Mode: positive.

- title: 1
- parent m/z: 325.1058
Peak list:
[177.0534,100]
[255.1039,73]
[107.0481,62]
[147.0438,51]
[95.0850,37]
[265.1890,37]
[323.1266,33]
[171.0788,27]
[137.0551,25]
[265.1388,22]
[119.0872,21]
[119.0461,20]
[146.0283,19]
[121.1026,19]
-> Best ion formula, uncertain: C19H17O5+. Some main peaks are unassigned, so the spectrum may be mixed. Elutes at 212 s.

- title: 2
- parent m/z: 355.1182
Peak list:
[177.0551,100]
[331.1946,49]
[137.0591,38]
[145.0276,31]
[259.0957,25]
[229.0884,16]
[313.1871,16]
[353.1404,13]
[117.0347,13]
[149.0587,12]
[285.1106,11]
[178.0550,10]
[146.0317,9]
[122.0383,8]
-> C20H19O6+; most likely C20H18O6 as [M+H]+. No structure assigned. Class: Cinnamic acids and derivatives. (p = 0.84). Elutes at 214 s.
Peaks:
  137.0591 C8H9O2+
  145.0276 C9H5O2+
  149.0587 C9H9O2+
  177.0551 C10H9O3+
  259.0957 C15H15O4+ (C5H4O2 lost)
  285.1106 C17H17O4+ (C3H2O2 lost)
Possible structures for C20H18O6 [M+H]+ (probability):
  COc1cc(C=CC(=O)CC(=O)C=Cc2ccc(O)c(O)c2)ccc1O 0.20
  COc1cc(C=CC(=O)CC(=O)C=Cc2cc(O)cc(O)c2)ccc1O 0.04
  COc1ccc(C=CC(=O)CC(=O)C=Cc2cc(O)cc(O)c2)cc1O 0.03
  COc1cc(C=CC(=O)CC(=O)C=Cc2c(O)cccc2O)ccc1O 0.03
  not listed 0.70

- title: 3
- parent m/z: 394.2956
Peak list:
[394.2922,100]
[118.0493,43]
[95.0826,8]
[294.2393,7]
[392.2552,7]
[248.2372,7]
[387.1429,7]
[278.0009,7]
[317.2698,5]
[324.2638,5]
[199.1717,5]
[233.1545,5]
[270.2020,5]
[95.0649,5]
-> Best ion formula, uncertain: C23H40NO4+. (p = 0.53). Elutes at 222 s.
Peaks:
  118.0493 C4H8NO3+
  233.1545 C15H21O2+
  248.2372 C17H30N+
  317.2698 C18H37O4+ (C5H3N lost)
  394.2922 C23H40NO4+ precursor

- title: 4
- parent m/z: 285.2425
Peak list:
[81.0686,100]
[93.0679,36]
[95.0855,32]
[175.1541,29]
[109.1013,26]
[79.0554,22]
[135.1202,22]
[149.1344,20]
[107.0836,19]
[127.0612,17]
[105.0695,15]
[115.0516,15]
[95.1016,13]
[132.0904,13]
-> Ion formula C17H33O3+; adduct and structure open. Some main peaks are unassigned, so the spectrum may be mixed. Elutes at 227 s.

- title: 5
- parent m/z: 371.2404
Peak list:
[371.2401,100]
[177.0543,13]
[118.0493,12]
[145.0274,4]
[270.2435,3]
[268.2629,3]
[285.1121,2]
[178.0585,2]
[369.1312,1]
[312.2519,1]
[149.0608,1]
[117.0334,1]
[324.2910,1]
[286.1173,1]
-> Best ion formula, uncertain: C18H36NaO6+. Another ion of the same compound would help confirm this. Elutes at 236 s.

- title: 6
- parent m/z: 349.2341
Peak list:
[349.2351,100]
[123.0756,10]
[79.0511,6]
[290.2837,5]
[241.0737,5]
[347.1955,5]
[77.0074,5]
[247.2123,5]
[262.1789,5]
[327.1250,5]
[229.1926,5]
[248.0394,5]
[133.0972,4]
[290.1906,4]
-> Ion formula C19H34NaO4+; adduct and structure open. Another ion of the same compound would help confirm this. Elutes at 254 s.

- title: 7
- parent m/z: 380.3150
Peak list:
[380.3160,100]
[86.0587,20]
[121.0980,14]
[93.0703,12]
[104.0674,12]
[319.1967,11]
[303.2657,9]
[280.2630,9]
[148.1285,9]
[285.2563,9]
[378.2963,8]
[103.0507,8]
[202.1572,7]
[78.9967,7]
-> Best ion formula, uncertain: C23H42NO3+. This scan alone may not settle the call. Elutes at 255 s.

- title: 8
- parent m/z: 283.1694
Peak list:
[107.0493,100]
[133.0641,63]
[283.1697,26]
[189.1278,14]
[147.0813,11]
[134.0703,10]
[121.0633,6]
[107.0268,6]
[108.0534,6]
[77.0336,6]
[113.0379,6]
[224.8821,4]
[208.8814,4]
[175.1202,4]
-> Candidate ion formulas, none certain: C19H23O2+ (score 0.87, explains 46%). If right, neutral C19H22O2, [M+H]+. If C19H23O2+: peaks explained: 189.1278 C13H17O+, 147.0813 C10H11O+, 133.0641 C9H9O+, 113.0379 C9H5+, 107.0493 C7H7O+. Elutes at 257 s.

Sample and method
Source: Homo sapiens
Instrument: maXis
Run details: extract: 90% ethanol; method: RP C18 LC-MS/MS positive, maXis qTOF; material: feces (swab extract)
Study: AMG 500 antibiotics 09222016
